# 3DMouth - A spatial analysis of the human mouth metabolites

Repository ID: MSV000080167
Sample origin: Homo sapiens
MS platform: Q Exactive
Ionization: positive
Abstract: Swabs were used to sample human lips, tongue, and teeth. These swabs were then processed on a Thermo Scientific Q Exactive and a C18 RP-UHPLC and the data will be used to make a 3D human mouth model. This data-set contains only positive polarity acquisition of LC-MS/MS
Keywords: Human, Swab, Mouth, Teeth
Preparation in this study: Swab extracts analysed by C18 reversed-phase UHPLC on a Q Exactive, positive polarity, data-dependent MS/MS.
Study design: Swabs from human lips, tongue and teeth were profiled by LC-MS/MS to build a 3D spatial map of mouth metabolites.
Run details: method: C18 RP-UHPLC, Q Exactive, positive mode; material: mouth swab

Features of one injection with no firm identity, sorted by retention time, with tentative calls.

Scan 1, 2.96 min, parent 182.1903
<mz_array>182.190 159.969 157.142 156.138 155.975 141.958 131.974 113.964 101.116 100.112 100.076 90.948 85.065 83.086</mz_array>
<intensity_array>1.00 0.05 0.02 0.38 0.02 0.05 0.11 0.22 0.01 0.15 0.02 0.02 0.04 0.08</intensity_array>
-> The ion is C12H24N+.

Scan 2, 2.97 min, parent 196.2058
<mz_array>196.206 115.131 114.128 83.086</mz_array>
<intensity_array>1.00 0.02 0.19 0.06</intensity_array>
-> [M+H]+ of C13H25N, probably N,N-Dicyclohexylmethylamine, CN(C1CCCCC1)C1CCCCC1. Estimated probability 0.88.
Ranked candidates for C13H25N [M+H]+: N,N-Dicyclohexylmethylamine, CN(C1CCCCC1)C1CCCCC1, p=0.88; N-hept-6-enylcyclohexanamine, C=CCCCCCNC1CCCCC1, p=0.05; not listed, p=0.07

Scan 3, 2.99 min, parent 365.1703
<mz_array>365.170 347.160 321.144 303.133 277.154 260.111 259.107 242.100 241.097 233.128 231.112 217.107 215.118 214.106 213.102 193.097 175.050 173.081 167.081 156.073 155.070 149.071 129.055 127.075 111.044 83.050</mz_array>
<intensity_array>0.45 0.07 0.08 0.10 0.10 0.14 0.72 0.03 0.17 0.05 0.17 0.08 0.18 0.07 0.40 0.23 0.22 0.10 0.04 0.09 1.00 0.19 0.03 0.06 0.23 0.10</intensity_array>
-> Likely formula C18H24N2O6 ([M+H]+, ion C18H25N2O6+). Estimated probability 0.89.

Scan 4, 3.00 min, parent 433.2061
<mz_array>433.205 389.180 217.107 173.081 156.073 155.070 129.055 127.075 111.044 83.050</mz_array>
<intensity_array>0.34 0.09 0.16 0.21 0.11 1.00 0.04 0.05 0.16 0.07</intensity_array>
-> Peaks explained: 389.180 C18H29O9+, 217.107 C10H17O5+, 173.081 C8H13O4+, 111.044 C6H7O2+. Tentatively 1,4,7,14,17,20-hexaoxacyclohexacosane-8,13,21,26-tetrone, O=C1CCCCC(=O)OCCOCCOC(=O)CCCCC(=O)OCCOCCO1 (C20H32O10, [M+H]+). Estimated probability 0.67.
Ranked candidates for C20H32O10 [M+H]+: 1,4,7,14,17,20-hexaoxacyclohexacosane-8,13,21,26-tetrone, O=C1CCCCC(=O)OCCOCCOC(=O)CCCCC(=O)OCCOCCO1, p=0.67; not listed, p=0.33

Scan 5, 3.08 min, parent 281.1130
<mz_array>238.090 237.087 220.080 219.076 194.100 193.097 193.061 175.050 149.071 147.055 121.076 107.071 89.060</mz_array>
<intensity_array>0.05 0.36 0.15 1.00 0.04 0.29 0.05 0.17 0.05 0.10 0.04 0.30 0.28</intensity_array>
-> Tentative composition C13H17N2O5+. A better scan would help confirm this. Estimated probability 0.89.
Ranked candidates: Cc1ccc(NC(=O)OCCO)cc1NC(=O)OCCO as [M+H-H2O]+, p=0.27; C=COC(=O)Nc1cc(NC(=O)OCCO)ccc1C as [M+H]+ (in silico), p=0.03; not listed, p=0.70

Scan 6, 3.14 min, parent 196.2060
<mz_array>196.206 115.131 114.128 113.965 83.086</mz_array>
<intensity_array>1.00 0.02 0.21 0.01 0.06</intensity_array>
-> [M+H]+ of C13H25N, probably N,N-Dicyclohexylmethylamine, CN(C1CCCCC1)C1CCCCC1. Likely class: Organonitrogen compounds. Estimated probability 0.88.
Ranked candidates for C13H25N [M+H]+: N,N-Dicyclohexylmethylamine, CN(C1CCCCC1)C1CCCCC1, p=0.88; N-hept-6-enylcyclohexanamine, C=CCCCCCNC1CCCCC1, p=0.05; not listed, p=0.07

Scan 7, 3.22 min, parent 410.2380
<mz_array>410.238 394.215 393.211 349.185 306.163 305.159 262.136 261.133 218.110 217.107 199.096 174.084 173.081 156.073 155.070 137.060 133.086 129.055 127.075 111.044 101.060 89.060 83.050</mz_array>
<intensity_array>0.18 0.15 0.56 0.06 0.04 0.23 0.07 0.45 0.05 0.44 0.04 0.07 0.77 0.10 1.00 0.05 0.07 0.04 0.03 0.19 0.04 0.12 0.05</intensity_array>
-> Fragment formulas: 393.211 C18H33O9+, 261.133 C12H21O6+, 217.107 C10H17O5+, 173.081 C8H13O4+. Likely formula C18H32O9 ([M+NH4]+, ion C18H36NO9+). Estimated probability 0.89.
Ranked candidates for C18H32O9 [M+NH4]+: O=C1CCCCC(=O)OCCOCCOCCOCCOCCOCCO1 (in silico), p=0.12; not listed, p=0.88

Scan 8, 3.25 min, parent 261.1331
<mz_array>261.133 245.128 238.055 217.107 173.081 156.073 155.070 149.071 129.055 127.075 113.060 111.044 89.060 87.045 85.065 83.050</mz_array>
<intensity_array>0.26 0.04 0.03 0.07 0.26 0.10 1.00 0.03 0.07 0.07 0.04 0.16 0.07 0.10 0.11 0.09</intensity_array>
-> Probably not a sample metabolite as such: magnesium adduct ion, MgC12H19N3O2+. Estimated probability 0.65.

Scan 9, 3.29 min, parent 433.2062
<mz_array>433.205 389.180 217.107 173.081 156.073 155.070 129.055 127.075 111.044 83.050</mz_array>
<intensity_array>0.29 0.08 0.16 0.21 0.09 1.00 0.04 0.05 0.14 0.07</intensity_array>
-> Tentatively 1,4,7,14,17,20-hexaoxacyclohexacosane-8,13,21,26-tetrone, O=C1CCCCC(=O)OCCOCCOC(=O)CCCCC(=O)OCCOCCO1 (C20H32O10, [M+H]+). Likely class: Carboxylic acids and derivatives. Estimated probability 0.67.
Ranked candidates for C20H32O10 [M+H]+: 1,4,7,14,17,20-hexaoxacyclohexacosane-8,13,21,26-tetrone, O=C1CCCCC(=O)OCCOCCOC(=O)CCCCC(=O)OCCOCCO1, p=0.67; not listed, p=0.33

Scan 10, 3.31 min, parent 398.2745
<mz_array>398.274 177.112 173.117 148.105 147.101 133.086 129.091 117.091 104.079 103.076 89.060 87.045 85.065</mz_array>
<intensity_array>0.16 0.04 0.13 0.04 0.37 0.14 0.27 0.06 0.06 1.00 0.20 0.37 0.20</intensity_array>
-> Fragment formulas: 147.101 C7H15O3+, 129.091 C7H13O2+, 103.076 C5H11O2+, 89.060 C4H9O2+, 87.045 C4H7O2+, 85.065 C5H9O+. Tentatively C=CCOCCOCCOCCOCCOCCOCCOCCOC (C18H36O8, [M+NH4]+). Estimated probability 0.69.
Ranked candidates for C18H36O8 [M+NH4]+: C=CCOCCOCCOCCOCCOCCOCCOCCOC, p=0.69; not listed, p=0.31

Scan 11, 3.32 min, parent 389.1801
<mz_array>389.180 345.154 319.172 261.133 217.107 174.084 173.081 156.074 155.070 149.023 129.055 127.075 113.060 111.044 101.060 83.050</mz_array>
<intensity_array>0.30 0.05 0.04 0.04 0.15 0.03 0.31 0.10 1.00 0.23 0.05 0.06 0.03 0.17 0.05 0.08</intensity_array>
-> Fragment formulas: 217.107 C10H17O5+, 173.081 C8H13O4+, 149.023 C8H5O3+, 127.075 C7H11O2+, 111.044 C6H7O2+, 83.050 C5H7O+. Tentatively 1,4,7,14,17-pentaoxacyclotricosane-8,13,18,23-tetrone, O=C1CCCCC(=O)OCCOC(=O)CCCCC(=O)OCCOCCO1 (C18H28O9, [M+H]+). Estimated probability 0.65.
Ranked candidates for C18H28O9 [M+H]+: 1,4,7,14,17-pentaoxacyclotricosane-8,13,18,23-tetrone, O=C1CCCCC(=O)OCCOC(=O)CCCCC(=O)OCCOCCO1, p=0.65; not listed, p=0.35

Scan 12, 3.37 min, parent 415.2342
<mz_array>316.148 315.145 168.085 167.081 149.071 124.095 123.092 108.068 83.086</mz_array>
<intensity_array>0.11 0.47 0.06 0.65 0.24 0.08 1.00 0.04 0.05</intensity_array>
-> Fragment formulas: 315.145 C16H19N4O3+, 167.081 C8H11N2O2+, 123.092 C7H11N2+. Tentative composition C22H31N4O4+. Estimated probability 0.78.

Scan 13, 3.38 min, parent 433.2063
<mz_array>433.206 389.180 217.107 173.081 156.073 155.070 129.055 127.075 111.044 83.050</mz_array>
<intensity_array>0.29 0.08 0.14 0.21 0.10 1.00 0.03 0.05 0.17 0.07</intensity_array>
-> Tentatively 1,4,7,14,17,20-hexaoxacyclohexacosane-8,13,21,26-tetrone, O=C1CCCCC(=O)OCCOCCOC(=O)CCCCC(=O)OCCOCCO1 (C20H32O10, [M+H]+). Estimated probability 0.67.
Ranked candidates for C20H32O10 [M+H]+: 1,4,7,14,17,20-hexaoxacyclohexacosane-8,13,21,26-tetrone, O=C1CCCCC(=O)OCCOCCOC(=O)CCCCC(=O)OCCOCCO1, p=0.67; not listed, p=0.33

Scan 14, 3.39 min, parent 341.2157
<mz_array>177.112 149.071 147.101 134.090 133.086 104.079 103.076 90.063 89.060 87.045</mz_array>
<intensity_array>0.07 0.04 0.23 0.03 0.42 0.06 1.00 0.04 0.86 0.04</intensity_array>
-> [M+H]+ of C15H32O8; a weak lead is COCCOCCOCCOCCOCCOCCOCCO or something close to it. Estimated probability 0.52.
Ranked candidates for C15H32O8 [M+H]+: COCCOCCOCCOCCOCCOCCOCCO, p=0.50; not listed, p=0.50

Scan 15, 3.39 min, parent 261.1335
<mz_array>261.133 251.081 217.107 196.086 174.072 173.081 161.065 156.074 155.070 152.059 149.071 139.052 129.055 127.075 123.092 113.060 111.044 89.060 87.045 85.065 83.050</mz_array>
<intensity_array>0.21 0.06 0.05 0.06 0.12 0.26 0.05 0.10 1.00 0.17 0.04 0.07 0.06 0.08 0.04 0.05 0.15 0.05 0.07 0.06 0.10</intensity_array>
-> Main product ions: 173.081 C8H13O4+, 111.044 C6H7O2+, 83.050 C5H7O+. Tentative composition C12H21O6+. Possibly formed in the source. Estimated probability 0.53.
